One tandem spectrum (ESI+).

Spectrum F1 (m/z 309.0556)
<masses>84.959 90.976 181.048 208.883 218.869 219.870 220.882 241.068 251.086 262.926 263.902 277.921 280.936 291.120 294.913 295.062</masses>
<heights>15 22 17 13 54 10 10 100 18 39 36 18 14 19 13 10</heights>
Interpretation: Likely inorganic or metal-containing ion. Observed at 7.5 min.

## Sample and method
Organism: Mus musculus
Acquired on: Q Exactive HF
Material: pancreatic islets
Project: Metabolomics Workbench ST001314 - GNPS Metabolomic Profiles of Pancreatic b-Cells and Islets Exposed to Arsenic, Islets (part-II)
